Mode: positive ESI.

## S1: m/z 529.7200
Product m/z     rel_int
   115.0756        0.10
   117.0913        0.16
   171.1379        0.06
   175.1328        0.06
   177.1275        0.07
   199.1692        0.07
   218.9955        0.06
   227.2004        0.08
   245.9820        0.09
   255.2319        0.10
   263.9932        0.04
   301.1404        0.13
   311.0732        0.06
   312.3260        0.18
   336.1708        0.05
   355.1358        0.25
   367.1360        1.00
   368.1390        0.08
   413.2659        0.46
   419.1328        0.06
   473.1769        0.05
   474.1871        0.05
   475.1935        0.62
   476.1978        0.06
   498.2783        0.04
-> By mass alone: 117.0913 C6H13O2+, 115.0756 C6H11O2+. RT = 2718 s

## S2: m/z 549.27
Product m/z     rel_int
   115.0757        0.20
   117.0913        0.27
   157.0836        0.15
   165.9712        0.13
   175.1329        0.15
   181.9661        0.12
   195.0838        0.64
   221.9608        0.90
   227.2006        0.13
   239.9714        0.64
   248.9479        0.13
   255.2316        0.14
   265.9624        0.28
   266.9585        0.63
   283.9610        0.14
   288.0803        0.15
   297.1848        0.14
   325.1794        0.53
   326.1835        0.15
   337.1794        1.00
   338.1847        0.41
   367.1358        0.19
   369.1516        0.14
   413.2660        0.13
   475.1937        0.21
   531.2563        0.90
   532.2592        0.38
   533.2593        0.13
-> By mass alone: 117.0913 C6H13O2+, 115.0757 C6H11O2+. RT = 2726 s

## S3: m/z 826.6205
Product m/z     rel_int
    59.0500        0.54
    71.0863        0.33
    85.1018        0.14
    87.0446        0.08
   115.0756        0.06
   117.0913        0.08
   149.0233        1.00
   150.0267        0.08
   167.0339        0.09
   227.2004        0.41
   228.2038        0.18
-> By mass alone: 117.0913 C6H13O2+, 115.0756 C6H11O2+, 87.0446 C4H7O2+, 85.1018 C6H13+, 71.0863 C5H11+, 59.0500 C3H7O+. RT = 2722 s

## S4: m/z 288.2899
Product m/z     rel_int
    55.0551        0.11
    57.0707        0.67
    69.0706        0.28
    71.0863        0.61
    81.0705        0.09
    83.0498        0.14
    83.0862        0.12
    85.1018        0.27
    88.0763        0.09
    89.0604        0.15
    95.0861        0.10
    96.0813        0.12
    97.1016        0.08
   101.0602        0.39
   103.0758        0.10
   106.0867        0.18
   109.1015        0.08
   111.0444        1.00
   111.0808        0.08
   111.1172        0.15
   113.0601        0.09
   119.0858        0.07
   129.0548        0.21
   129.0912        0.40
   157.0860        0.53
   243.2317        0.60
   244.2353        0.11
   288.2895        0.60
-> By mass alone: 106.0867 C4H12NO2+, 103.0758 C5H11O2+, 89.0604 C4H9O2+, 88.0763 C4H10NO+, 85.1018 C6H13+, 83.0862 C6H11+, 83.0498 C5H7O+, 81.0705 C6H9+, 71.0863 C5H11+, 69.0706 C5H9+. Commonly read as 89.0604 (polyethylene glycol unit), though other structures fit. RT = 2738 s

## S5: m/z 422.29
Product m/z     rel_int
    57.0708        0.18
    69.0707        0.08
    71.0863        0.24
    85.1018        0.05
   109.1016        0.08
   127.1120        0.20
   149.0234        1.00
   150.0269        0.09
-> By mass alone: 127.1120 C8H15O+, 109.1016 C8H13+, 71.0863 C5H11+, 69.0707 C5H9+. RT = 2733 s

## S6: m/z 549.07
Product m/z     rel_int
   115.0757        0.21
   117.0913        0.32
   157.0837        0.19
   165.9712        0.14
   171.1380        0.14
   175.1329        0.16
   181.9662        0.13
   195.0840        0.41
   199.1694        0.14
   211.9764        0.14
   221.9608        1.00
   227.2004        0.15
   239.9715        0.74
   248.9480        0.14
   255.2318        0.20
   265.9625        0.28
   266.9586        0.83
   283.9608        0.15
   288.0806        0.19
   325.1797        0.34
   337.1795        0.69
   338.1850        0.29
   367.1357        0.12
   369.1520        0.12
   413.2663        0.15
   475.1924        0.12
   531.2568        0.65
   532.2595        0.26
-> By mass alone: 117.0913 C6H13O2+, 115.0757 C6H11O2+. RT = 2721 s

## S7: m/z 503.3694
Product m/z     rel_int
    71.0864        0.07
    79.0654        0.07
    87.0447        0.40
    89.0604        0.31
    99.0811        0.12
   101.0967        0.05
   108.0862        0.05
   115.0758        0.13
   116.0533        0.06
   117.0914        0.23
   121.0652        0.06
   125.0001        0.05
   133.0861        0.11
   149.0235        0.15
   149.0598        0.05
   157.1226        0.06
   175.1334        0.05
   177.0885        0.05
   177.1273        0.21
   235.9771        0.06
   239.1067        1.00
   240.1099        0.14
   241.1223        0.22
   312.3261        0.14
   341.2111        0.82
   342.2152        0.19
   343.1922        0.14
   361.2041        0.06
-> By mass alone: 157.1226 C9H17O2+, 121.0652 C8H9O+, 117.0914 C6H13O2+, 115.0758 C6H11O2+, 101.0967 C6H13O+, 99.0811 C6H11O+, 89.0604 C4H9O2+, 87.0447 C4H7O2+, 71.0864 C5H11+. Commonly read as 89.0604 (polyethylene glycol unit), though other structures fit. RT = 2718 s

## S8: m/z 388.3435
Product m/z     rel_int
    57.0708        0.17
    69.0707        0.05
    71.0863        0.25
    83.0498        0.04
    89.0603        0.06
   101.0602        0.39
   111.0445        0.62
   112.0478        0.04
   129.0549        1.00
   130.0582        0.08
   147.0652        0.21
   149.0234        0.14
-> By mass alone: 129.0549 C6H9O3+, 111.0445 C6H7O2+, 101.0602 C5H9O2+, 89.0603 C4H9O2+, 71.0863 C5H11+, 69.0707 C5H9+. RT = 2725 s

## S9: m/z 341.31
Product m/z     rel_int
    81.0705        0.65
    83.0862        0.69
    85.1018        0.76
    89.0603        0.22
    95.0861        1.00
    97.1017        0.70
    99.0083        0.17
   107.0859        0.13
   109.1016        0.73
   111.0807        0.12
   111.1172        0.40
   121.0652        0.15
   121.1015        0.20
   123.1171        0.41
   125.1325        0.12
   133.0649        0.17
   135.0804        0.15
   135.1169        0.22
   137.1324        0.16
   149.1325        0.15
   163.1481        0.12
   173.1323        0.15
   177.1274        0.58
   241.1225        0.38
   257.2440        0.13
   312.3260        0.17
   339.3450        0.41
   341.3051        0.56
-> By mass alone: 135.1169 C10H15+, 125.1325 C9H17+, 123.1171 C9H15+, 121.1015 C9H13+, 121.0652 C8H9O+, 111.1172 C8H15+, 111.0807 C7H11O+, 109.1016 C8H13+, 107.0859 C8H11+, 99.0083 C4H3O3+, 97.1017 C7H13+, 95.0861 C7H11+, 89.0603 C4H9O2+, 85.1018 C6H13+, 83.0862 C6H11+, 81.0705 C6H9+. Commonly read as 89.0603 (polyethylene glycol unit), though other structures fit. RT = 2720 s

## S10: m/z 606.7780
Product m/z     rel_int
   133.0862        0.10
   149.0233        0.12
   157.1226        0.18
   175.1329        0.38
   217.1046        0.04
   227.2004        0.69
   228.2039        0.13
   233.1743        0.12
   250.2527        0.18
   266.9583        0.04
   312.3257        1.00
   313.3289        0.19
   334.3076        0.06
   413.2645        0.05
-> By mass alone: 157.1226 C9H17O2+. RT = 2723 s

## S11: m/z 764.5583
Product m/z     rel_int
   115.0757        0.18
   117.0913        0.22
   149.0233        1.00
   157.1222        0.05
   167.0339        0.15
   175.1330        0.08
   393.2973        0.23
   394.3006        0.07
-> By mass alone: 117.0913 C6H13O2+, 115.0757 C6H11O2+. RT = 2735 s

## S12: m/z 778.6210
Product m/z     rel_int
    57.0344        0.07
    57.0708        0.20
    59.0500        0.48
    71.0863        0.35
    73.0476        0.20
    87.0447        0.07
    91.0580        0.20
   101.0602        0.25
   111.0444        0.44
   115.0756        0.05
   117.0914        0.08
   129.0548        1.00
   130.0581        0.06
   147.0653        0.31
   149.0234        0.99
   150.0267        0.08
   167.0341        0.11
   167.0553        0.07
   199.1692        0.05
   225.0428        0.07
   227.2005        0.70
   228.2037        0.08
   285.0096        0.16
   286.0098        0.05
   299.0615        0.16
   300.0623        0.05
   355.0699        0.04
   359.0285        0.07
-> By mass alone: 129.0548 C6H9O3+, 117.0914 C6H13O2+, 111.0444 C6H7O2+, 101.0602 C5H9O2+, 87.0447 C4H7O2+, 71.0863 C5H11+, 59.0500 C3H7O+. RT = 2721 s

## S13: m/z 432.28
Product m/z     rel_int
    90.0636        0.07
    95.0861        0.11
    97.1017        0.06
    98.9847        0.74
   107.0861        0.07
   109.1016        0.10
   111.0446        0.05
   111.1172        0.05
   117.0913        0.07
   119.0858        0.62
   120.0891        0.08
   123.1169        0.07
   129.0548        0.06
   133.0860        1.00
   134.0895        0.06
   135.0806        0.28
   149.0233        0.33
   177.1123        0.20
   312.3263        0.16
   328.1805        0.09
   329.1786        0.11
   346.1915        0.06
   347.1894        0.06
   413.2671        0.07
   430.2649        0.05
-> By mass alone: 129.0548 C6H9O3+, 123.1169 C9H15+, 119.0858 C9H11+, 117.0913 C6H13O2+, 109.1016 C8H13+, 107.0861 C8H11+, 97.1017 C7H13+, 95.0861 C7H11+. RT = 2726 s

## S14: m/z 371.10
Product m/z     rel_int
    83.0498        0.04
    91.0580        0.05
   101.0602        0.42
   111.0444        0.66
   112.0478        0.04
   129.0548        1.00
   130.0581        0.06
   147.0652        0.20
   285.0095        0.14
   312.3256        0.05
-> By mass alone: 129.0548 C6H9O3+, 111.0444 C6H7O2+, 101.0602 C5H9O2+. RT = 2729 s

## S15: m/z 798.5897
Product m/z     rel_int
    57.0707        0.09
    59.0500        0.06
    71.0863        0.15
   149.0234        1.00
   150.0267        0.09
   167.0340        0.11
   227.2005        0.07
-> By mass alone: 71.0863 C5H11+, 59.0500 C3H7O+. RT = 2727 s

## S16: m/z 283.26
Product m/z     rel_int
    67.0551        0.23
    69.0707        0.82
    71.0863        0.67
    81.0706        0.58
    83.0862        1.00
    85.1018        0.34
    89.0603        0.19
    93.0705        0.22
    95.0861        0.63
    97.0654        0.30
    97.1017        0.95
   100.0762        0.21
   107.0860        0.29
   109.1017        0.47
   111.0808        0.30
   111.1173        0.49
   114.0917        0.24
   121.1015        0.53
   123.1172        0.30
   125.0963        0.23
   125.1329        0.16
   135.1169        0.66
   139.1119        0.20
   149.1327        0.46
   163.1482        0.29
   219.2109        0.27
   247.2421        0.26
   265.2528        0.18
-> By mass alone: 83.0862 C6H11+, 81.0706 C6H9+, 71.0863 C5H11+, 69.0707 C5H9+, 67.0551 C5H7+. RT = 2718 s

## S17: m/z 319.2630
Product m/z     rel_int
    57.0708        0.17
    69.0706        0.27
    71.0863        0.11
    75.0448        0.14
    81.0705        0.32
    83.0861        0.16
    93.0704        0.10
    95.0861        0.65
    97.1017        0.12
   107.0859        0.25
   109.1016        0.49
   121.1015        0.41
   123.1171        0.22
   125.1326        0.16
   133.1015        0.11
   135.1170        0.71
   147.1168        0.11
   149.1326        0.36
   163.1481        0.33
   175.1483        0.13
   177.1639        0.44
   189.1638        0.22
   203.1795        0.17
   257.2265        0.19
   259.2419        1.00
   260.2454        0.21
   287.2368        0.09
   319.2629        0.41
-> By mass alone: 149.1326 C11H17+, 135.1170 C10H15+, 125.1326 C9H17+, 123.1171 C9H15+, 121.1015 C9H13+, 109.1016 C8H13+, 107.0859 C8H11+, 97.1017 C7H13+, 95.0861 C7H11+, 93.0704 C7H9+, 83.0861 C6H11+, 81.0705 C6H9+, 75.0448 C3H7O2+, 71.0863 C5H11+, 69.0706 C5H9+. RT = 2721 s

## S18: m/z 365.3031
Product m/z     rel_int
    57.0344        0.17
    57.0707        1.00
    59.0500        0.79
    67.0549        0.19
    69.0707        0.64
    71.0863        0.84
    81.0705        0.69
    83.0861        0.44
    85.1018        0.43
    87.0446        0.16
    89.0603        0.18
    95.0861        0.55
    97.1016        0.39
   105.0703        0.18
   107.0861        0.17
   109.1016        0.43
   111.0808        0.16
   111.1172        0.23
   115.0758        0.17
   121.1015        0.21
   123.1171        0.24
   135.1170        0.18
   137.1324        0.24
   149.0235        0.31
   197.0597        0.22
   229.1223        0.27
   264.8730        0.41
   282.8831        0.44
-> By mass alone: 135.1170 C10H15+, 123.1171 C9H15+, 121.1015 C9H13+, 115.0758 C6H11O2+, 111.1172 C8H15+, 111.0808 C7H11O+, 109.1016 C8H13+, 107.0861 C8H11+, 105.0703 C8H9+, 97.1016 C7H13+, 95.0861 C7H11+, 89.0603 C4H9O2+, 87.0446 C4H7O2+, 85.1018 C6H13+, 83.0861 C6H11+, 81.0705 C6H9+, 71.0863 C5H11+, 69.0707 C5H9+, 67.0549 C5H7+, 59.0500 C3H7O+. Commonly read as 89.0603 (polyethylene glycol unit), though other structures fit. RT = 2736 s

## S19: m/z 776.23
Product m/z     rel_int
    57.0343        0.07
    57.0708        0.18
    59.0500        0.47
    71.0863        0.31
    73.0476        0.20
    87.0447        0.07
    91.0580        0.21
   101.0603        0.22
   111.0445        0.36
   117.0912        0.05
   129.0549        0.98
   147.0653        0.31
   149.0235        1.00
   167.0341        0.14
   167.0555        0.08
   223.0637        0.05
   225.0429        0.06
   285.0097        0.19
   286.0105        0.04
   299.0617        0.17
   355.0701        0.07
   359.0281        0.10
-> Likely siloxane background ion. This scan alone may not settle the call. RT = 2733 s

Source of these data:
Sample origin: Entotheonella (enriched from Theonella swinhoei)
Instrument: Q Exactive
Preparation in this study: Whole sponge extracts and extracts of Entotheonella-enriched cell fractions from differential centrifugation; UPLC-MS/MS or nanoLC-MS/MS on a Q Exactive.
Project: Theonella swinhoei (yellow chemotype) and Entotheonella enriched cell fractions
MassIVE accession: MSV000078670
